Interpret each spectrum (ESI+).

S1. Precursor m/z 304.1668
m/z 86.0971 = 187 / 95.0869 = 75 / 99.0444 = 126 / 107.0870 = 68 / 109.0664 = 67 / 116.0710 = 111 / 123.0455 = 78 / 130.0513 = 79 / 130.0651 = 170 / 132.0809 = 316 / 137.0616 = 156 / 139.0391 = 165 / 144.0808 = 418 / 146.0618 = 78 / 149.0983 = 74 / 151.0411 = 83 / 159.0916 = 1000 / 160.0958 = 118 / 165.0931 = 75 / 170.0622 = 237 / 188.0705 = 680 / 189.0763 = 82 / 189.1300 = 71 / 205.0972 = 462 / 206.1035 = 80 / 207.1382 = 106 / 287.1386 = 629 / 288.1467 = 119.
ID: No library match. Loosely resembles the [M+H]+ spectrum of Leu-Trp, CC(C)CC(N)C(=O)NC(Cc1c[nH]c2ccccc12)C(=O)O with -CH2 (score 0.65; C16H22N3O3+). Candidate ion formulas, none certain: C16H22N3O3+ (score 0.58, explains 78%). If right, neutral C16H21N3O3, [M+H]+. If C16H22N3O3+: peaks explained: 287.1386 C16H19N2O3+, 207.1382 C13H19O2+, 205.0972 C11H13N2O2+, 188.0705 C11H10NO2+, 159.0916 C10H11N2+, 144.0808 C10H10N+, 139.0391 C7H7O3+, 132.0809 C9H10N+, 130.0651 C9H8N+, 116.0710 C5H10NO2+, 99.0444 C5H7O2+, 86.0971 C5H12N+. Eluted at 119 s.

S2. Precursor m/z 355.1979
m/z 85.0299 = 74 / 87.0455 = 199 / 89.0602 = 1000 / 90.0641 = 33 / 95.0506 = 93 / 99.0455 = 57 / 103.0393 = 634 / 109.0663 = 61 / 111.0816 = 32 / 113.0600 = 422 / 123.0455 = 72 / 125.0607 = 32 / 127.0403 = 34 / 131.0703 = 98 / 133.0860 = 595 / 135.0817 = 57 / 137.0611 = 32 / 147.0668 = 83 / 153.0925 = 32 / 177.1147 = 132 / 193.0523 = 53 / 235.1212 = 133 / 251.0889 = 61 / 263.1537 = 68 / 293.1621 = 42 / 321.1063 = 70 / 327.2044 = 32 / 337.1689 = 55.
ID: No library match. Candidate ion formulas, none certain: C16H27N4O5+ (score 0.11, explains 61%). Small ions: 131.0703 C6H11O3+, 113.0600 C6H9O2+, 103.0393 C4H7O3+, 89.0602 C4H9O2+. Often a marker: 89.0602 (polyethylene glycol unit); isomers are possible. Eluted at 127 s.

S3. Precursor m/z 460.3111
m/z 87.0446 = 58 "C4H7O2+" / 89.0602 = 1000 "C4H9O2+" / 90.0634 = 53 / 131.0704 = 27 / 133.0860 = 884 / 134.0893 = 63 / 177.1120 = 311 "C8H17O4+" / 178.1154 = 31 / 221.1381 = 62 "C10H21O5+" / 283.1752 = 23 / 327.2016 = 37 / 371.2269 = 33 / 415.2534 = 405 "C18H39O10+ loss of C2H7N" / 416.2567 = 100 / 460.3112 = 152 "precursor".
ID: Tentatively PEG-10EO, CCOCCOCCOCCOCCOCCOCCOCCOCCOCCO (C20H42O10, [M+NH4]+). Likely class: Organooxygen compounds. Confidence 0.55. Eluted at 127 s.
Candidates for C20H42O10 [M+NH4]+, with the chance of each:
  PEG-10EO, CCOCCOCCOCCOCCOCCOCCOCCOCCOCCO 0.55
  not listed 0.45

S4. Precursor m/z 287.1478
m/z 86.0969 = 36 / 95.0506 = 33 / 99.0456 = 34 / 107.0494 = 324 "C7H7O+" / 111.0445 = 34 / 123.0442 = 194 "C7H7O2+" / 125.0599 = 26 / 127.0391 = 35 / 135.0442 = 113 "C8H7O2+" / 135.0804 = 151 "C9H11O+" / 139.0389 = 89 "C7H7O3+" / 151.0391 = 42 "C8H7O3+" / 163.0388 = 69 / 163.0752 = 484 / 164.0787 = 83 / 167.0702 = 1000 "C9H11O3+" / 168.0736 = 114 / 180.0811 = 36 / 181.0876 = 25 / 193.0856 = 59 "C11H13O3+ loss of C3H10O3" / 195.1015 = 414 "C11H15O3+ loss of C3H8O3" / 196.1050 = 68 / 211.0963 = 71 "C11H15O4+ loss of C3H8O2" / 213.1119 = 373 "C11H17O4+ loss of C3H6O2" / 214.1152 = 57 / 243.0656 = 30 / 252.1631 = 27 / 271.0645 = 25.
ID: C14H23O6+; most likely C14H22O6 as [M+H]+. No structure assigned. Confidence 0.88. Eluted at 123 s.
Candidates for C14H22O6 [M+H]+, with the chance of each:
  COc1cc(CCCO)cc(OC)c1OC(CO)CO 0.14
  not listed 0.86

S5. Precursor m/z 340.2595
m/z 85.0298 = 34 / 86.0978 = 63 / 87.0455 = 96 / 89.0611 = 80 / 95.0504 = 31 / 95.0866 = 29 / 96.0812 = 230 "C6H10N+" / 99.0454 = 37 / 103.0394 = 62 "C4H7O3+" / 109.0661 = 37 / 113.1090 = 102 / 114.0916 = 224 "C6H12NO+" / 115.0883 = 56 / 123.0819 = 35 / 133.0863 = 73 / 139.0520 = 60 / 181.0524 = 44 / 209.1646 = 478 "C12H21N2O+" / 210.1681 = 88 / 226.1922 = 62 "C12H24N3O+" / 227.1790 = 212 "C17H23+" / 228.1819 = 46 / 239.1528 = 72 / 299.0962 = 41 / 322.2130 = 53 / 322.2485 = 1000 "C18H32N3O2+ loss of H2O" / 323.2519 = 244 / 340.2590 = 873 "precursor".
ID: Tentatively O=C1CCCCCNC(=O)CCCCCNC(=O)CCCCCN1 (C18H33N3O3, [M+H]+). Confidence 0.51. Eluted at 119 s.
Candidates, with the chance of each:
  O=C1CCCCCNC(=O)CCCCCNC(=O)CCCCCN1 as [M+H]+ 0.51
  6-[6-(6-aminohexanoylamino)hexanoylamino]hexanoic acid, NCCCCCC(=O)NCCCCCC(=O)NCCCCCC(=O)O as [M+H-H2O]+ 0.04
  not listed 0.45

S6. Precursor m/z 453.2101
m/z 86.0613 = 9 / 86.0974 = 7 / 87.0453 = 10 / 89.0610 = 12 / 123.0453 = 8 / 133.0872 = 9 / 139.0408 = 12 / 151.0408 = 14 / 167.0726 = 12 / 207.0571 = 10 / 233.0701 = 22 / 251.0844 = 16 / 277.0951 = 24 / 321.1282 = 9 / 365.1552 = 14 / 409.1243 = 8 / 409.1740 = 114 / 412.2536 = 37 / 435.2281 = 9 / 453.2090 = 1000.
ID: Best ion formula, uncertain: C18H38KO10+. This ion alone may not settle the call. Eluted at 122 s.

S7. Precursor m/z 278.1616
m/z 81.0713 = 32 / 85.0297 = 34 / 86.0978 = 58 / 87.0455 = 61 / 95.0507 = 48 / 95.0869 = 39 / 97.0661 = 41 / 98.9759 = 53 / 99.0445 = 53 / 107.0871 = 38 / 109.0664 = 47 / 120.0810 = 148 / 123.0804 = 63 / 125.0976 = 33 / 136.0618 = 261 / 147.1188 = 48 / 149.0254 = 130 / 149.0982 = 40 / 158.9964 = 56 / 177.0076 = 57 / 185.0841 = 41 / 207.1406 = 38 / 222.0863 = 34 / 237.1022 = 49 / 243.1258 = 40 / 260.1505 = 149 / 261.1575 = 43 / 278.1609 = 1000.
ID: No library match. Candidate ion formulas, none certain: C13H20N5O2+ (score 0.08, explains 49%). Mass differences fit H2O to 260.1505, H2O + NH3 to 243.1258. Small ions: 136.0618 C5H6N5+, 120.0810 C8H10N+, 99.0445 C5H7O2+. Often a marker: 136.0618 (protonated adenine), 120.0810 (phenylalanine immonium); isomers are possible. Eluted at 118 s.

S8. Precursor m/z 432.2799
m/z 87.0446 = 46 "C4H7O2+" / 89.0602 = 1000 "C4H9O2+ (*CCOCCO)" / 90.0634 = 46 / 131.0703 = 22 / 133.0860 = 696 / 134.0892 = 55 / 177.1120 = 201 "C8H17O4+ (*CCOCCOCCOCCO)" / 178.1155 = 21 / 221.1382 = 42 "C10H21O5+ (*CCOCCOCCOCCOCCO)" / 327.2012 = 23 / 371.2273 = 42 "C16H35O9+ (*OCCOCCOCCOCCOCCOCCOCCOCCO)" / 415.2534 = 187 "C18H39O10+ loss of NH3" / 416.2568 = 52.
ID: [M+NH4]+ of C18H38O10, probably Nonaethylene glycol, OCCOCCOCCOCCOCCOCCOCCOCCOCCO. Likely class: Organooxygen compounds. Confidence 0.88. Eluted at 120 s.
Candidates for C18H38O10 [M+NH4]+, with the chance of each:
  Nonaethylene glycol, OCCOCCOCCOCCOCCOCCOCCOCCOCCO 0.88
  not listed 0.12

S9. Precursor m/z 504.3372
m/z 87.0445 = 75 "C4H7O2+" / 89.0602 = 1000 "C4H9O2+" / 90.0635 = 53 / 131.0703 = 36 / 133.0860 = 835 / 134.0893 = 68 / 175.0963 = 23 / 177.1121 = 297 "C8H17O4+" / 178.1152 = 30 / 221.1383 = 54 "C10H21O5+" / 283.1745 = 30 / 371.2270 = 29 / 415.2522 = 33 / 459.2795 = 268 "C20H43O11+ loss of C2H7N" / 460.2826 = 76 / 504.3376 = 142 "precursor".
ID: Tentatively CCOCCOCCOCCOCCOCCOCCOCCOCCOCCOCCO (C22H46O11, [M+NH4]+). Likely class: Organooxygen compounds. Confidence 0.64. Eluted at 130 s.
Candidates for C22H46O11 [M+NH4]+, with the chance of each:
  CCOCCOCCOCCOCCOCCOCCOCCOCCOCCOCCO 0.64
  OCCOCCOCCOCCOCCCCOCCOCCOCCOCCOCCO 0.03
  not listed 0.33

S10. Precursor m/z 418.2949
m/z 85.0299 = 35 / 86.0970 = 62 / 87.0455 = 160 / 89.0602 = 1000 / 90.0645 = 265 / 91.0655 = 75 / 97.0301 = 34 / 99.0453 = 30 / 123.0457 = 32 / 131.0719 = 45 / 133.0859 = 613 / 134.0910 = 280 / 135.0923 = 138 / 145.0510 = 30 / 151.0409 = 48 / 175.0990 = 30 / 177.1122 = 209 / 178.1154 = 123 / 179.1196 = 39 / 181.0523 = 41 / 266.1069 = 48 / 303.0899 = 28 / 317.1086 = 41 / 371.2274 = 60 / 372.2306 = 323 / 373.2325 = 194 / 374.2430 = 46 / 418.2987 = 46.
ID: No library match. No confident formula. Small ions: 89.0602 C4H9O2+, 86.0970 C5H12N+. Often a marker: 89.0602 (polyethylene glycol unit); isomers are possible. Eluted at 123 s.

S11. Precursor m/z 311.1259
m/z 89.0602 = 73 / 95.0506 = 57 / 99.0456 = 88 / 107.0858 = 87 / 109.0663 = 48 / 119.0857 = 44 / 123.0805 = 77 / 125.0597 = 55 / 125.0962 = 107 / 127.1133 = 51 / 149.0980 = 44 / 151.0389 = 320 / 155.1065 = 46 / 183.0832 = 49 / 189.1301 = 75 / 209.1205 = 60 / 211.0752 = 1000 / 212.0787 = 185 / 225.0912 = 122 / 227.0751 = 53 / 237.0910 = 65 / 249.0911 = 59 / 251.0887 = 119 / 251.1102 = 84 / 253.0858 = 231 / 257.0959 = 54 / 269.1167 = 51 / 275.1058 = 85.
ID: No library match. Candidate ion formulas, none certain: C11H23N2O6S+ (score 0.10, explains 83%). Small ions: 125.0962 C8H13O+, 125.0597 C7H9O2+, 123.0805 C8H11O+, 107.0858 C8H11+, 89.0602 C4H9O2+. Eluted at 128 s.

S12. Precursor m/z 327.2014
m/z 84.0821 = 32 / 87.0445 = 41 "C4H7O2+" / 89.0602 = 931 "C4H9O2+" / 90.0637 = 46 / 91.0545 = 52 "C7H7+" / 95.0507 = 35 / 99.0444 = 48 "C5H7O2+" / 109.0651 = 51 "C7H9O+" / 119.0493 = 57 "C8H7O+" / 120.0810 = 73 / 121.0664 = 34 / 123.0818 = 32 / 125.0976 = 33 / 133.0859 = 586 / 134.0909 = 44 / 136.0756 = 1000 / 137.0614 = 30 / 149.0979 = 30 / 151.0409 = 31 / 166.0885 = 54 / 169.1335 = 62 / 177.1122 = 148 "C8H17O4+" / 211.0784 = 37 / 239.1523 = 31 / 243.0907 = 39 / 283.1257 = 31 / 283.1748 = 207 "C12H27O7+ loss of C2H4O" / 311.1748 = 43.
ID: Best ion formula, uncertain: C14H31O8+. Confidence 0.78. Eluted at 123 s.

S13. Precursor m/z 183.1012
m/z 81.0704 = 287 "C6H9+" / 83.0497 = 293 "C5H7O+" / 93.0703 = 435 "C7H9+ loss of C3H6O3" / 95.0496 = 439 "C6H7O+ loss of C4H8O2" / 95.0860 = 501 "C7H11+ loss of C3H4O3" / 97.0652 = 428 "C6H9O+ loss of C4H6O2" / 99.0444 = 453 "C5H7O2+ loss of C5H8O" / 105.0702 = 213 "C8H9+ loss of C2H6O3" / 107.0858 = 181 "C8H11+ loss of C2H4O3" / 109.0650 = 249 "C7H9O+ loss of C3H6O2" / 109.1016 = 190 "C8H13+ loss of C2H2O3" / 113.9639 = 862 / 119.0856 = 352 "C9H11+ loss of CH2O2 + H2O" / 121.1013 = 163 "C9H13+ loss of CH2O3" / 123.0443 = 302 "C7H7O2+ loss of C3H8O" / 123.0806 = 838 "C8H11O+ loss of C2H4O2" / 125.0598 = 1000 "C7H9O2+ loss of C3H6O" / 131.9760 = 349 / 137.0598 = 550 "C8H9O2+ loss of C2H6O" / 137.0960 = 600 "C9H13O+ loss of CH2O2" / 139.0753 = 165 "C8H11O2+ loss of C2H4O" / 147.0803 = 307 "C10H11O+ loss of 2 H2O" / 153.0546 = 765 "C8H9O3+ loss of C2H6" / 154.0625 = 173 "C8H10O3+•" / 155.1067 = 186 "C9H15O2+ loss of CO" / 159.9689 = 169 / 165.0909 = 774 "C10H13O2+ loss of H2O" / 183.1017 = 459 "precursor".
ID: C10H15O3+; most likely C10H14O3 as [M+H]+. No structure assigned. Confidence 0.80. Eluted at 121 s.

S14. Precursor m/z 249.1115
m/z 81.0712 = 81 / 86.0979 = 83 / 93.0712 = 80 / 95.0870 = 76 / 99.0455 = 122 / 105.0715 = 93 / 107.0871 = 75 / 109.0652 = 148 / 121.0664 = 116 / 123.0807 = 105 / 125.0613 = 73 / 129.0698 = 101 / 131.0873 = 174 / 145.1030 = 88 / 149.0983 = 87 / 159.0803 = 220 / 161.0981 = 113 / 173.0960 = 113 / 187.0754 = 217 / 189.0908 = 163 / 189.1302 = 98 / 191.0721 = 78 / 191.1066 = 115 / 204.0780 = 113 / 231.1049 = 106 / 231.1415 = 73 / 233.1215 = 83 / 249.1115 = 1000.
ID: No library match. No confident formula. Mass differences fit C2H4O2 to 189.0908. Small ions: 129.0698 C10H9+, 123.0807 C8H11O+, 109.0652 C7H9O+. Eluted at 121 s.

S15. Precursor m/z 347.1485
m/z 153.0544 = 27 / 183.0802 = 31 / 185.0808 = 63 "C9H13O4+" / 199.0755 = 21 / 209.0963 = 22 / 211.0752 = 1000 "C14H11O2+" / 212.0785 = 184 / 225.0908 = 127 "C15H13O2+" / 226.0946 = 25 / 233.0957 = 38 / 235.0749 = 26 / 237.0905 = 22 / 247.1105 = 29 / 249.0911 = 30 / 251.1064 = 119 "C17H15O2+ loss of C2H8O4" / 252.1094 = 26 / 253.0857 = 184 "C16H13O3+ loss of C3H10O3" / 254.0890 = 40 / 257.0958 = 67 "C19H13O+ loss of H10O5" / 258.0987 = 21 / 265.1217 = 32 / 267.1016 = 21 / 269.1174 = 49 "C17H17O3+ loss of C2H6O3" / 275.1064 = 141 "C19H15O2+ loss of H8O4" / 276.1099 = 35 / 293.1170 = 62 "C19H17O3+ loss of 3 H2O" / 294.1205 = 22 / 311.1273 = 81 "C19H19O4+ loss of 2 H2O".
ID: Tentatively Oc1ccc2cc1-c1cc(ccc1O)CC(O)C(O)CC(O)C(O)C2 or a related isomer (C19H22O6, [M+H]+). Confidence 0.51. Eluted at 117 s.
Candidates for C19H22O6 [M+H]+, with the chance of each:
  Oc1ccc2cc1-c1cc(ccc1O)CC(O)C(O)CC(O)C(O)C2 0.35
  Oc1ccc2cc1-c1cc(ccc1O)CC(O)C(O)C(O)CC(O)C2 0.11
  not listed 0.54

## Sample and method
Source: Homo sapiens
Acquired on: Q Exactive
Preparation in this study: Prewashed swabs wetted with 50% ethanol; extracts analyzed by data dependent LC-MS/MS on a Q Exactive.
Material: skin and surface swab
Extract: 50% ethanol swab
Project: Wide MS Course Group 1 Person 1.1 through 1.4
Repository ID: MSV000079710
